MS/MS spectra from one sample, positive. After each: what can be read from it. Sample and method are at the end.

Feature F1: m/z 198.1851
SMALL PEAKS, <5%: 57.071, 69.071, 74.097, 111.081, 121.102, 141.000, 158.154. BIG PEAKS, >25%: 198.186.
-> C12H24NO+; most likely C12H23NO as [M+H]+. No structure assigned. Estimated probability 0.71. Retention time: 9.8 min.
Peak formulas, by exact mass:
  198.186 precursor
  158.154 C9H20NO+
  121.102 C9H13+
  111.081 C7H11O+
  74.097 C4H12N+
  69.071 C5H9+
  57.071 C4H9+

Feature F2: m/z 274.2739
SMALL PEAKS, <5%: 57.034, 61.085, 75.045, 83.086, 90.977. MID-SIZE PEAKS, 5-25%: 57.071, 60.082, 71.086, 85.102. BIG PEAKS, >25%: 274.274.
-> Ion formula probably C16H36NO2+. A better scan would help confirm this. Estimated probability 0.75. Retention time: 9.8 min.
Peak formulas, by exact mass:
  274.274 precursor
  85.102 C6H13+
  83.086 C6H11+
  75.045 C3H7O2+
  71.086 C5H11+
  60.082 C3H10N+
  57.071 C4H9+
  57.034 C3H5O+
Candidates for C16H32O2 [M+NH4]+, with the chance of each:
  Dodecyl isobutyrate, CCCCCCCCCCCCOC(=O)C(C)C 0.06
  Tetradecyl acetate, CCCCCCCCCCCCCCOC(C)=O 0.03
  Dodecyl butyrate, CCCCCCCCCCCCOC(=O)CCC 0.03
  something else 0.88

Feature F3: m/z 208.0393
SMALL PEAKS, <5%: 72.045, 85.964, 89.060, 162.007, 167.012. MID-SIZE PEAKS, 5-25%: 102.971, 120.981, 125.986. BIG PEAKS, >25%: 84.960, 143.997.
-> Probably not a sample metabolite as such: calcium adduct ion, CaC7H10N3O2+. Estimated probability 0.80. Retention time: 9.9 min.

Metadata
Species named by the depositors: Water
Method: in-house method, reversed-phase LC-HRMS
Material: drinking water passive sampler extract
Tags: Network
